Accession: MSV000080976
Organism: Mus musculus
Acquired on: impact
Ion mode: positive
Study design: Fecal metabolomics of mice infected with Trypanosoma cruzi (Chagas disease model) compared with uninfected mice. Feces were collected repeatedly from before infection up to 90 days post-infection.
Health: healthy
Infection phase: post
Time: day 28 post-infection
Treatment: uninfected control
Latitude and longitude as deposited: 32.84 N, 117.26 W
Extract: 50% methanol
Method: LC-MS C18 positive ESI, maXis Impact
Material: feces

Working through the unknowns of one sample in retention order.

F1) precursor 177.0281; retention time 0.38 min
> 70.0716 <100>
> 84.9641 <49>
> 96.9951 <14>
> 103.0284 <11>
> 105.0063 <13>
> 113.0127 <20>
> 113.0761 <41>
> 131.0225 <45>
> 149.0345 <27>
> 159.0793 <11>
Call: Mass differences fit CO to 149.0345, CH2O2 to 131.0225, CH2O2 + H2O to 113.0127, C2H2O3 to 103.0284.

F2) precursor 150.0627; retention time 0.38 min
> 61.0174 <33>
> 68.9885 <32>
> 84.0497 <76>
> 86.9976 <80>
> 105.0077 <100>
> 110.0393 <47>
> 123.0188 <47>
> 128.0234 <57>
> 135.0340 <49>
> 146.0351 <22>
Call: Unassigned.

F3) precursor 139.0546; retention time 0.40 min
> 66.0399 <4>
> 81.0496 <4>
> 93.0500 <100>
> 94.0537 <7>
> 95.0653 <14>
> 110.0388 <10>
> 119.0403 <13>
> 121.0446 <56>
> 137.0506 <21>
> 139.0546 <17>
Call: Mass differences fit H2O to 121.0446, CO2 to 95.0653, CH2O2 to 93.0500. Candidate ion formulas, none certain: C3H11N2O2S+ (score 0.43, explains 38%).

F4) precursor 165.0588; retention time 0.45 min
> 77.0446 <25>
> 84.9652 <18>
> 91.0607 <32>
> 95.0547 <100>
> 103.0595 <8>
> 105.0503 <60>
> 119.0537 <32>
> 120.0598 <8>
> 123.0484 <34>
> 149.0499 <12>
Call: Mass differences fit C2H2O to 123.0484, CH2O2 to 119.0537.

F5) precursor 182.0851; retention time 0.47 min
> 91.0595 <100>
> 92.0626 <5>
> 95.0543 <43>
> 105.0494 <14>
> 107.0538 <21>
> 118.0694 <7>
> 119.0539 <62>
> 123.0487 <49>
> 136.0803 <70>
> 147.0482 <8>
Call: Mass differences fit CH2O2 to 136.0803, C2H5NO2 to 107.0538. Candidate ion formulas, none certain: C6H16NO3S+ (score 0.89, explains 67%). If right, neutral C6H15NO3S, [M+H]+. Assuming C6H16NO3S+: main product ions: 147.0482 C6H11O2S+, 136.0803 C5H14NOS+, 123.0487 C4H11O2S+, 119.0539 C5H11OS+, 118.0694 C5H12NS+, 107.0538 C4H11OS+, 91.0595 C4H11S+.

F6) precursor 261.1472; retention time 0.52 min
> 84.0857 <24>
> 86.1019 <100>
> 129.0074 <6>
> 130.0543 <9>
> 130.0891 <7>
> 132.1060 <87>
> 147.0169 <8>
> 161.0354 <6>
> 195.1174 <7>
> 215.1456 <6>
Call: Ion formula probably C11H21N2O5+. The call may need more than this one scan. Some main peaks are unassigned, so the spectrum may be mixed.

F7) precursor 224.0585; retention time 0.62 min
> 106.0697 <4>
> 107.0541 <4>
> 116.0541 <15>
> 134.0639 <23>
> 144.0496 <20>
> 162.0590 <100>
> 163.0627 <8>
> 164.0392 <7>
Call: Ion formula probably C10H10NO5+. This scan alone may not settle the call. Some main peaks are unassigned, so the spectrum may be mixed.

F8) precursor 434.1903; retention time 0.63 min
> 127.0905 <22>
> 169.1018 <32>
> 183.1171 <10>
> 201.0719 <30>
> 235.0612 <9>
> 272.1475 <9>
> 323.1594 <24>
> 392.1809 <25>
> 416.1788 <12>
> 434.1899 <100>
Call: Ion C17H32N5O4S2+, likely [M+H]+ of C17H31N5O4S2; structure open. This scan alone may not settle the call. Estimated probability 0.81.
Fragment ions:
m/z 434.1899 C17H32N5O4S2+ (precursor)
m/z 416.1788 C17H30N5O3S2+ loss of H2O
m/z 392.1809 C15H30N5O3S2+ loss of C2H2O
m/z 323.1594 C12H27N4O2S2+ loss of C5H5NO2
m/z 183.1171 C14H15+
m/z 169.1018 C13H13+

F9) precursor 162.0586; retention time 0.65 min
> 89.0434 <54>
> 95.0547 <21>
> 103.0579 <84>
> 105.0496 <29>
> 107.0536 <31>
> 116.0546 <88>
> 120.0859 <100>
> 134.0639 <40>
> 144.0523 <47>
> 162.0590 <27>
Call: Ion C6H12NO2S+, likely [M+H]+ of C6H11NO2S; structure open. This scan alone may not settle the call. Estimated probability 0.80.
Fragment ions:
m/z 162.0590 C6H12NO2S+ (precursor)
m/z 134.0639 C5H12NOS+ loss of CO
m/z 116.0546 C5H10NS+ loss of CH2O2
m/z 107.0536 C4H11OS+ loss of C2HNO
m/z 103.0579 C5H11S+ loss of CHNO2
m/z 89.0434 C4H9S+ loss of C2H3NO2

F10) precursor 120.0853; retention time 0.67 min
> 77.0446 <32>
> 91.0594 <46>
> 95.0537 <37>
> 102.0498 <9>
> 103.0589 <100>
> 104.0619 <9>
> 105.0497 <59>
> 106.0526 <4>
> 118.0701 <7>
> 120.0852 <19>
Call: Ion formula probably C5H14NS+. The call may need more than this one scan. Estimated probability 0.68.
Fragment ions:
m/z 120.0852 C5H14NS+ (precursor)
m/z 103.0589 C5H11S+ loss of NH3
m/z 91.0594 C4H11S+ loss of CH3N

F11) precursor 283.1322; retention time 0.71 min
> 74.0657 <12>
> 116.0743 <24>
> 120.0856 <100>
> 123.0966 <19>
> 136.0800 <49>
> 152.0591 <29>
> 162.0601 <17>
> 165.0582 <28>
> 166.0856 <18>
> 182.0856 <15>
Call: Ion formula probably C13H19N2O5+.

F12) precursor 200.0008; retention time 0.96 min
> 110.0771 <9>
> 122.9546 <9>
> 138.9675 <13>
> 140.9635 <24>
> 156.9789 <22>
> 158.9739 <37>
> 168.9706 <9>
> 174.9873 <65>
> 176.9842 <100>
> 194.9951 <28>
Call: Likely inorganic or metal-containing ion. Estimated probability 0.80.

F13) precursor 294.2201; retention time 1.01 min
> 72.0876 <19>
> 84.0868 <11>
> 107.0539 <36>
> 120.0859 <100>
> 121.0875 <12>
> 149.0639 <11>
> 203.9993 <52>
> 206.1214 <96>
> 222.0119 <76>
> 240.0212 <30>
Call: Ion formula probably C16H28N3O2+. This scan alone may not settle the call. Some main peaks are unassigned, so the spectrum may be mixed.

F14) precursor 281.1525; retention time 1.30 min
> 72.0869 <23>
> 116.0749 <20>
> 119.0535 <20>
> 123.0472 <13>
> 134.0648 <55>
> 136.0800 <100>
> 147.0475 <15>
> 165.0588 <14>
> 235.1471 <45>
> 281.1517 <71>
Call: Ion formula probably C14H21N2O4+. Some main peaks are unassigned, so the spectrum may be mixed.

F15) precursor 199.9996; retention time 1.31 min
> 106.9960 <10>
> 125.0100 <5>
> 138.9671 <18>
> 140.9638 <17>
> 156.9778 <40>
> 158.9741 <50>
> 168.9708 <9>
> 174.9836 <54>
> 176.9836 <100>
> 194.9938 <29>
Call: Likely inorganic or metal-containing ion. Estimated probability 0.80.

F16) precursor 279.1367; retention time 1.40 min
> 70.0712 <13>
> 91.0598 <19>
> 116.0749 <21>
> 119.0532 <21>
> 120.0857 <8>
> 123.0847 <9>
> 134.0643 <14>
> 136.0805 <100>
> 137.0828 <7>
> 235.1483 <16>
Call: Ion formula probably C14H19N2O4+. This scan alone may not settle the call. Some main peaks are unassigned, so the spectrum may be mixed.

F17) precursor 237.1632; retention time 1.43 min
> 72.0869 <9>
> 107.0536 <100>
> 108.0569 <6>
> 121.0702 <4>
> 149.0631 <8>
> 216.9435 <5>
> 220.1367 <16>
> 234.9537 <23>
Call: Mass differences fit NH3 to 220.1367. Candidate ion formulas, none certain: C10H25N2O2S+ (score 0.67, explains 48%). If right, neutral C10H24N2O2S, [M+H]+. Assuming C10H25N2O2S+: fragment formulas: 220.1367 C10H22NO2S+, 149.0631 C6H13O2S+, 121.0702 C5H13OS+, 107.0536 C4H11OS+.

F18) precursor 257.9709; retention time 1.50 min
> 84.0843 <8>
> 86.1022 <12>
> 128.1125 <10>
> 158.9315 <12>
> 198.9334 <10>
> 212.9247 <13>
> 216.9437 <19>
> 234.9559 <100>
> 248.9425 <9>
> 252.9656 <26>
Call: Likely inorganic or metal-containing ion. Estimated probability 0.80.

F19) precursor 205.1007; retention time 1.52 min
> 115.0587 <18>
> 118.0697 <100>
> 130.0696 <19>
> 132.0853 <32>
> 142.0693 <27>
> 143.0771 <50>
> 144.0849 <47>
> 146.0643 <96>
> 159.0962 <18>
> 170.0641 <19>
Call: Ion C11H13N2O2+, likely [M+H]+ of C11H12N2O2; structure open. Some main peaks are unassigned, so the spectrum may be mixed.

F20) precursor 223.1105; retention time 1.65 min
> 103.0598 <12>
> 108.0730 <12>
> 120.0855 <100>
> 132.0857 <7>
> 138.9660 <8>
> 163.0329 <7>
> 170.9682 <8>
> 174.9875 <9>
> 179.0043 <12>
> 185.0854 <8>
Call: Ion formula probably C11H15N2O3+. Some main peaks are unassigned, so the spectrum may be mixed.

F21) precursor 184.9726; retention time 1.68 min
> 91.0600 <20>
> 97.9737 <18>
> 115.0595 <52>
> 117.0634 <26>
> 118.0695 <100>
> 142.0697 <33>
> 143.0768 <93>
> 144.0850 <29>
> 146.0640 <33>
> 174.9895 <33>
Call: Likely inorganic or metal-containing ion. This scan alone may not settle the call. Estimated probability 0.78.

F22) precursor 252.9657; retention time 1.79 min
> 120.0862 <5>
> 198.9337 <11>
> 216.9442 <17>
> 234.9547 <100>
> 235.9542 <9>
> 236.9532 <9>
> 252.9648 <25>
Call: Likely inorganic or metal-containing ion. Estimated probability 0.80.

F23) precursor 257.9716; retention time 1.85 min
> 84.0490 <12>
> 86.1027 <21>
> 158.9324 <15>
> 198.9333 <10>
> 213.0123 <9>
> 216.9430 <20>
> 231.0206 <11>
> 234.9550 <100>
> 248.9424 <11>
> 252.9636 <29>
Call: Likely inorganic or metal-containing ion. Estimated probability 0.80.

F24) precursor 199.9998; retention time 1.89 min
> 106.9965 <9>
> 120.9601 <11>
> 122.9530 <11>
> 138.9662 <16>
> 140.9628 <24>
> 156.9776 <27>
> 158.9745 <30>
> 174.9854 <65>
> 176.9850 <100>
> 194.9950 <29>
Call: Likely inorganic or metal-containing ion. Estimated probability 0.80.

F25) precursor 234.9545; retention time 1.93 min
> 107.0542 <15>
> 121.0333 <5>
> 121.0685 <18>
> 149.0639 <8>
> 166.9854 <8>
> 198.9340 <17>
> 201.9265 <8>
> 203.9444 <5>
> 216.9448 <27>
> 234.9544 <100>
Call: Likely inorganic or metal-containing ion. Estimated probability 0.80.

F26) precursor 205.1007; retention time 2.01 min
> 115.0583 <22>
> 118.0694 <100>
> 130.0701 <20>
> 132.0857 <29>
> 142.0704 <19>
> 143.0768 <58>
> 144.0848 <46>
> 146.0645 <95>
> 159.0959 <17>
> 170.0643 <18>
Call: Ion C11H13N2O2+, likely [M+H]+ of C11H12N2O2; structure open. Some main peaks are unassigned, so the spectrum may be mixed.

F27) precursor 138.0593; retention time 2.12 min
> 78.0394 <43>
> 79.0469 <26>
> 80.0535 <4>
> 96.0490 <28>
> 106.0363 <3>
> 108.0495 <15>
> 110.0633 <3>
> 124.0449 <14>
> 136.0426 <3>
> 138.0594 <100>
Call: Mass differences fit CH2O to 108.0495, C2H2O to 96.0490.

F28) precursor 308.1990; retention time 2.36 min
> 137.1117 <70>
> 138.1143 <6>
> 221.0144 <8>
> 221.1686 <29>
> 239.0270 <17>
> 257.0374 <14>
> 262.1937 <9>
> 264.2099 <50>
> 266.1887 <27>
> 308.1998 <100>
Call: Ion formula probably C16H26N3O3+. This scan alone may not settle the call.

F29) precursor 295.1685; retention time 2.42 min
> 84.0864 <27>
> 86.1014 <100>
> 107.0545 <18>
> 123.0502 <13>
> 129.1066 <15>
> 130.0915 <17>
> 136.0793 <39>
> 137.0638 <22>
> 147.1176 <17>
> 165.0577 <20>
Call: Composition C15H23N2O4+; not identified further. This scan alone may not settle the call. Some main peaks are unassigned, so the spectrum may be mixed.

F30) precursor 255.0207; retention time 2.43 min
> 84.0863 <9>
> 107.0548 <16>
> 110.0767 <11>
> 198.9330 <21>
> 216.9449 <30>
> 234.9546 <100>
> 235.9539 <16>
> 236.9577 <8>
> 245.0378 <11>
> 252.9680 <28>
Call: Likely inorganic or metal-containing ion. Estimated probability 0.80.

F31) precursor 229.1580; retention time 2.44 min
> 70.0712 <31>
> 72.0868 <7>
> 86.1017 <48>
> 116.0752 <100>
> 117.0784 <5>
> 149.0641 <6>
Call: Ion formula probably C16H21O+. Possibly formed in the source. Some main peaks are unassigned, so the spectrum may be mixed.

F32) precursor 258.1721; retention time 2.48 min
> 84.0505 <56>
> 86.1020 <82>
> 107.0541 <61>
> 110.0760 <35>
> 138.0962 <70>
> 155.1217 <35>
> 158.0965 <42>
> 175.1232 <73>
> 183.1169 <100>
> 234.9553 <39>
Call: Ion formula probably C13H24NO4+. The call may need more than this one scan. Some main peaks are unassigned, so the spectrum may be mixed.

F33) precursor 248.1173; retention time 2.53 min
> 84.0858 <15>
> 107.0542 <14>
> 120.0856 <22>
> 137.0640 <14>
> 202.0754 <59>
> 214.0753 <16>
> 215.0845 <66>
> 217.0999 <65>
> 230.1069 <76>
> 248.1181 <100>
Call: Mass differences fit H2O to 230.1069, C2H6O to 202.0754.

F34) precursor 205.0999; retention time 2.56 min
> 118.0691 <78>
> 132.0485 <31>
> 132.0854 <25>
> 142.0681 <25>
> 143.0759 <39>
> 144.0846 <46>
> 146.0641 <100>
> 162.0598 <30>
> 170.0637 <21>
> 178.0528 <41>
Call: Ion C11H13N2O2+, likely [M+H]+ of C11H12N2O2; structure open. Some main peaks are unassigned, so the spectrum may be mixed.
